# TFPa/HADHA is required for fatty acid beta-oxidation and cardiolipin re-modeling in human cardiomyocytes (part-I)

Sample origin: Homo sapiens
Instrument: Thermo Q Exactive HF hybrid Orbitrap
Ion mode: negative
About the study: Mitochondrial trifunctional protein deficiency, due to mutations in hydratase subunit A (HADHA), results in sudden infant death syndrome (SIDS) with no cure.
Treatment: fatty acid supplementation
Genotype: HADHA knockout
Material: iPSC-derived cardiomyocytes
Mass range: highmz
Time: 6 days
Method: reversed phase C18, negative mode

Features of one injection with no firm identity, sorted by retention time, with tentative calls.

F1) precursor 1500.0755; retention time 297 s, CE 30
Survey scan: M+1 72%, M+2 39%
230.0492: 9 | 269.2490: 100 (C17H33O2-) | 269.5995: 7 | 304.2369: 27 | 648.3130: 7 | 700.2505: 6 | 707.1799: 7 | 710.9259: 8 | 749.5350: 54 | 942.0883: 7
Result: Ion formula C80H157O20P2-; adduct and structure open. This ion alone may not settle the call.

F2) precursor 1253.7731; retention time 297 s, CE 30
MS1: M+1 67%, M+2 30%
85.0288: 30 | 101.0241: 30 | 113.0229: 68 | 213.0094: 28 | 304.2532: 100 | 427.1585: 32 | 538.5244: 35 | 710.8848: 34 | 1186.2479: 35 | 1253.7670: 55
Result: Best ion formula, uncertain: C62H113N2O23-.

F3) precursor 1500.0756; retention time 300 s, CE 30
78.9580: 2 | 152.9953: 6 (C3H6O5P-) | 269.2487: 100 (C17H33O2-) | 304.2483: 9 | 749.5369: 34
Result: Best ion formula, uncertain: C80H157O20P2-.

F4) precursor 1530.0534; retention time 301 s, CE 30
103.1747: 11 | 257.9964: 13 | 281.2487: 44 | 303.2316: 100 (C20H31O2-) | 304.2285: 25 (C19H30NO2-) | 304.2628: 16 | 668.2611: 14 | 711.0329: 16 | 764.5226: 77 | 1094.6155: 12 (C57H94NO15P2-)
Result: Ion formula C86H151N2O16P2-; adduct and structure open. Likely class: Glycerophospholipids. This ion alone may not settle the call.

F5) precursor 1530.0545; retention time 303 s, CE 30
213.6471: 5 | 281.2484: 56 | 303.2328: 100 (C20H31O2-) | 304.2609: 11 | 320.0870: 4 | 478.2939: 6 | 486.9150: 4 | 636.9146: 4 | 712.9524: 5 | 764.5224: 45
Result: Ion formula C86H151N2O16P2-; adduct and structure open. This ion alone may not settle the call.

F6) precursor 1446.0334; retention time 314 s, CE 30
78.9577: 5 | 140.0108: 4 | 196.0376: 3 | 239.2382: 2 | 259.2434: 7 (C19H31-) | 303.2329: 100 (C20H31O2-) | 304.2602: 3 | 418.2730: 6 (C21H41NO5P-) | 436.2841: 17 | 722.5138: 60
Result: Best ion formula, uncertain: C82H147N2O14P2-. Likely class: Glycerophospholipids. This ion alone may not settle the call.

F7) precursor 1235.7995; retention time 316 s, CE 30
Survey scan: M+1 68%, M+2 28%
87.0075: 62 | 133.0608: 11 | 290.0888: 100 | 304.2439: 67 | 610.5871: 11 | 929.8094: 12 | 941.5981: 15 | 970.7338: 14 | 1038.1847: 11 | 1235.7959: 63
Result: Best ion formula, uncertain: C63H115N2O21-. A better scan would help confirm this.

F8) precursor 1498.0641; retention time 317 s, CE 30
78.9578: 9 | 140.0109: 5 (C2H7NO4P-) | 196.0378: 5 (C5H11NO5P-) | 259.2433: 9 (C19H31-) | 303.2329: 100 (C20H31O2-) | 304.2539: 4 | 329.2486: 22 | 444.2901: 6 | 462.2983: 14 (C23H45NO6P-) | 748.5295: 64
Result: Best ion formula, uncertain: C86H151N2O14P2-. This ion alone may not settle the call.

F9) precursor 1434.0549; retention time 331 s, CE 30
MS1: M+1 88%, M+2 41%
75.0432: 7 | 255.2335: 78 (C16H31O2-) | 281.2481: 100 | 304.2249: 10 | 304.2644: 18 (C20H34NO-) | 312.7902: 7 | 716.5293: 56 | 967.4196: 7
Result: Probably PE 34:1, C39H76NO8P, as [2M-H]-. This ion alone may not settle the call.

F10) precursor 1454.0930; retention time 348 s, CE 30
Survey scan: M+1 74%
255.2325: 73 (C16H31O2-) | 281.2494: 100 | 304.2289: 34 (C19H30NO2-) | 331.2643: 76 (C22H35O2-) | 579.4890: 18 | 700.5291: 54 | 712.0268: 19 | 815.1198: 17
Result: Probably PE O-36:3, C41H78NO7P, as [2M-H]-. This ion alone may not settle the call.

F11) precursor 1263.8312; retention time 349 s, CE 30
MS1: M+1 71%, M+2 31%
83.0126: 6 | 87.0075: 55 | 100.0394: 4 (C4H6NO2-) | 113.0229: 4 | 170.0445: 4 | 290.0877: 100 (C11H16NO8-) | 304.2589: 14 | 767.3460: 4 (C33H55N2O18-) | 1219.1080: 5 | 1263.8340: 59 (C65H119N2O21- precursor)
Result: Tentatively GM3 d20:1/22:0, CCCCCCCCCCCCCCCC=CC(O)C(COC1OC(CO)C(OC2OC(CO)C(O)C(OC3(C(=O)O)CC(O)C(NC(C)=O)C(C(O)C(O)CO)O3)C2O)C(O)C1O)NC(=O)CCCCCCCCCCCCCCCCCCCCC or a related isomer (C65H120N2O21, [M-H]-). A better scan would help confirm this.
Chance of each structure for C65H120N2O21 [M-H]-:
  GM3 d18:1/24:0, CCCCCCCCCCCCCC=CC(O)C(COC1OC(CO)C(OC2OC(CO)C(O)C(OC3(C(=O)O)CC(O)C(NC(C)=O)C(C(O)C(O)CO)O3)C2O)C(O)C1O)NC(=O)CCCCCCCCCCCCCCCCCCCCCCC (10%)
  GM3 d20:1/22:0, CCCCCCCCCCCCCCCC=CC(O)C(COC1OC(CO)C(OC2OC(CO)C(O)C(OC3(C(=O)O)CC(O)C(NC(C)=O)C(C(O)C(O)CO)O3)C2O)C(O)C1O)NC(=O)CCCCCCCCCCCCCCCCCCCCC (8%)
  other (82%)

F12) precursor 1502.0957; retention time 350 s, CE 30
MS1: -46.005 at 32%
97.6834: 7 | 134.7022: 8 | 259.2441: 9 (C19H31-) | 303.2327: 100 (C20H31O2-) | 304.2568: 41 | 392.0533: 8 | 464.3114: 12 | 465.6305: 8 | 465.9931: 8 | 750.5427: 54
Result: Ion formula C86H155N2O14P2-; adduct and structure open. This ion alone may not settle the call.

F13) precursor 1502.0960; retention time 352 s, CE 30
78.9576: 9 | 140.0107: 6 | 196.0376: 4 | 259.2433: 5 (C19H31-) | 267.2700: 5 (C18H35O-) | 303.2329: 100 (C20H31O2-) | 304.2362: 4 | 446.3030: 6 (C23H45NO5P-) | 464.3144: 17 (C23H47NO6P-) | 750.5447: 65
Result: Ion formula C86H155N2O14P2-; adduct and structure open. This ion alone may not settle the call.

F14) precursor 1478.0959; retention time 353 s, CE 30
281.2492: 100 | 303.2327: 62 (C20H31O2-) | 304.2387: 17 | 329.2447: 6 (C17H33N2O4-) | 420.1910: 5 (C15H36NO8P2-) | 462.2950: 5 | 464.3131: 13 (C23H47NO6P-) | 726.5472: 36 | 750.5483: 44 | 776.5633: 6
Result: Best ion formula, uncertain: C84H155N2O14P2-.

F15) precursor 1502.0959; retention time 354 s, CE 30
78.9578: 5 | 140.0105: 3 | 196.0378: 4 | 259.2432: 8 (C19H31-) | 281.2491: 3 | 303.2330: 100 (C20H31O2-) | 304.2369: 13 | 446.3040: 7 (C23H45NO5P-) | 464.3176: 15 (C30H42NO3-) | 750.5466: 68
Result: Probably PE O-38:5, C43H78NO7P, as [2M-H]-. This ion alone may not settle the call.

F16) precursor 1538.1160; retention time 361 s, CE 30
75.0121: 7 | 80.5306: 7 | 165.1302: 6 | 196.0374: 9 (C5H11NO5P-) | 283.2648: 49 (C18H35O2-) | 304.2594: 17 | 305.2496: 100 (C20H33O2-) | 581.7474: 6 | 768.5566: 43 | 901.2569: 7
Result: Probably PE 38:3, C43H80NO8P, as [2M-H]-. This ion alone may not settle the call.

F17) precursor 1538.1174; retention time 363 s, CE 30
283.2648: 43 (C18H35O2-) | 304.2323: 19 | 305.2481: 100 (C20H33O2-) | 305.2860: 6 (C21H37O-) | 347.4777: 4 | 390.0643: 5 | 615.7131: 4 | 712.8019: 6 | 768.5544: 43 | 1052.1263: 4
Result: Ion formula C86H159N2O16P2-; adduct and structure open. Likely class: Glycerophospholipids. This ion alone may not settle the call.

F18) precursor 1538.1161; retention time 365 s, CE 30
76.7186: 17 | 131.3697: 22 | 227.0861: 17 (C18H11-) | 244.4709: 19 | 283.2638: 27 (C18H35O2-) | 304.2480: 100 (C16H34NO4-) | 305.2483: 75 (C20H33O2-) | 712.8342: 23 | 1359.9240: 21 | 1410.3861: 19
Result: Probably PE 38:3, C43H80NO8P, as [2M-H]-. This ion alone may not settle the call.

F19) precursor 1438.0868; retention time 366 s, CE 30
111.0411: 6 | 255.2342: 8 | 269.2485: 100 (C17H33O2-) | 304.2295: 14 (C19H30NO2-) | 304.2704: 11 | 311.1492: 6 (C16H23O6-) | 441.2166: 8 | 711.0119: 9 | 718.5377: 38 | 723.6442: 7
Result: Probably PE 34:0, C39H78NO8P, as [2M-H]-. This ion alone may not settle the call.

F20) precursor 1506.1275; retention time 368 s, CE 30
114.6978: 8 | 174.4178: 8 | 304.2490: 36 (C16H34NO4-) | 305.2494: 16 | 333.2800: 100 (C22H37O2-) | 481.7090: 7 | 706.4783: 10 | 752.5611: 36 | 896.7126: 10 | 928.7438: 8
Result: Best ion formula, uncertain: C86H159N2O14P2-. This ion alone may not settle the call.

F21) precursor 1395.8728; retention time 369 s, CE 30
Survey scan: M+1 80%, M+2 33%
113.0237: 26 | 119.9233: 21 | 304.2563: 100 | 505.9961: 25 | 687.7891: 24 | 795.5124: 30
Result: Best ion formula, uncertain: C70H127N2O25-. This ion alone may not settle the call. Much of the strong signal is not assigned to this ion.

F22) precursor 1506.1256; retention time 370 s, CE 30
89.5118: 3 | 123.2613: 3 | 193.5522: 3 | 239.2377: 3 | 304.2340: 14 | 305.2528: 4 | 333.2798: 100 (C22H37O2-) | 342.3512: 3 | 436.2826: 5 (C21H43NO6P-) | 752.5603: 39
Result: Ion formula C86H159N2O14P2-; adduct and structure open. This ion alone may not settle the call.

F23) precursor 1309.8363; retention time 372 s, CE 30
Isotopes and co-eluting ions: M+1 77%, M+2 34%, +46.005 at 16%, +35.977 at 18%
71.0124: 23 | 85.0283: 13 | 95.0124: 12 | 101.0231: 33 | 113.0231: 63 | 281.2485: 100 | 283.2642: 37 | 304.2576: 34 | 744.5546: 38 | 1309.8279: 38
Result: Best ion formula, uncertain: C66H121N2O23-.

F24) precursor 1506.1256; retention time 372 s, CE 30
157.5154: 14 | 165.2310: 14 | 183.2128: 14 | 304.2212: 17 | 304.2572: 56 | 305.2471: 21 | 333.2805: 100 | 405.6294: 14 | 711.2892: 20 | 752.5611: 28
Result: Ion formula C86H159N2O14P2-; adduct and structure open. This ion alone may not settle the call. Much of the strong signal is not assigned to this ion.

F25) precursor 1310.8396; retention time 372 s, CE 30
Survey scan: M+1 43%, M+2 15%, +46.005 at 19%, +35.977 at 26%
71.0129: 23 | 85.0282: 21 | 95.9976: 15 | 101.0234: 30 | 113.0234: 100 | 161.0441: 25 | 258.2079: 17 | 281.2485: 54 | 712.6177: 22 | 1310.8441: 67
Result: Best ion formula, uncertain: C66H121N2O23-. What was isolated is the M+1 isotope of that ion.

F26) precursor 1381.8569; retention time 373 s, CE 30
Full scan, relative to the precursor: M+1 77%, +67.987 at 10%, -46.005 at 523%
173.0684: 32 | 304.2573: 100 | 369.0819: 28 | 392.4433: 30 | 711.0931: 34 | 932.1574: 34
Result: Best ion formula, uncertain: C69H125N2O25-. This ion alone may not settle the call. Much of the strong signal is not assigned to this ion.

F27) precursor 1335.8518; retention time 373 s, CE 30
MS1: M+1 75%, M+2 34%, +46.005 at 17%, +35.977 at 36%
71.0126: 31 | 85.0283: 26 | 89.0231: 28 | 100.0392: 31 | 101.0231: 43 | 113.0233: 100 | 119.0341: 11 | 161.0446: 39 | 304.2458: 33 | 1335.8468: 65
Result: Likely formula C68H124N2O23 ([M-H]-, ion C68H123N2O23-).

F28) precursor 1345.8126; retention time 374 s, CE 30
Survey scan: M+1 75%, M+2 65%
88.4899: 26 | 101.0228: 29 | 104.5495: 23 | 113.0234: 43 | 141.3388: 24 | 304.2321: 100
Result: Best ion formula, uncertain: C66H122ClN2O23-. This ion alone may not settle the call. Much of the strong signal is not assigned to this ion.

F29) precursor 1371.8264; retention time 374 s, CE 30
100.0390: 21 | 101.0235: 25 (C4H5O3-) | 113.0234: 75 (C5H5O3-) | 304.2485: 100 (C16H34NO4-) | 977.3217: 22 | 1311.8403: 19 | 1335.8472: 21 (C68H123N2O23- (loss of HCl))
Result: Best ion formula, uncertain: C68H124ClN2O23-. This ion alone may not settle the call.

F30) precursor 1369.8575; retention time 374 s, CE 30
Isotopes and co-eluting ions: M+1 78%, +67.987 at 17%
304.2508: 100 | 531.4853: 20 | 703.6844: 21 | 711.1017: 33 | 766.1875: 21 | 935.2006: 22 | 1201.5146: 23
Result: Best ion formula, uncertain: C68H125N2O25-. This ion alone may not settle the call. Much of the strong signal is not assigned to this ion.

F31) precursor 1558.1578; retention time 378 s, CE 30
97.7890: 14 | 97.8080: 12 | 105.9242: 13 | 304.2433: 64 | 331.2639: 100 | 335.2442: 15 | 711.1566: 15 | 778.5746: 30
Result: Best ion formula, uncertain: C90H163N2O14P2-. This ion alone may not settle the call.

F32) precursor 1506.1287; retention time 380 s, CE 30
74.5428: 12 | 81.8205: 14 | 121.0878: 11 (C5H13O3-) | 151.8162: 12 | 169.2117: 11 | 304.2463: 66 | 305.2491: 100 (C20H33O2-) | 533.4141: 13 | 711.1669: 20 | 752.5580: 25
Result: Probably PE O-38:4, C43H80NO7P, as [2M-H]-. This ion alone may not settle the call.

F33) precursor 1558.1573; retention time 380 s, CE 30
78.0306: 11 | 138.1813: 10 | 175.6480: 10 | 186.2925: 10 | 190.7690: 11 | 304.2255: 21 | 331.2648: 100 (C22H35O2-) | 649.5985: 11 | 778.5720: 58 | 1221.2059: 12
Result: Probably PE O-40:5, C45H82NO7P, as [2M-H]-. This ion alone may not settle the call.

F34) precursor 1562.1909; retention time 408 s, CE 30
104.8547: 9 | 143.0399: 9 | 143.7402: 8 | 265.2990: 8 | 304.2322: 35 | 304.2696: 9 | 333.2801: 100 (C22H37O2-) | 780.5907: 20 | 1173.3937: 12 | 1193.9285: 10
Result: Tentatively the lipid PE O-40:4 (C45H84NO7P, [2M-H]-). This ion alone may not settle the call.
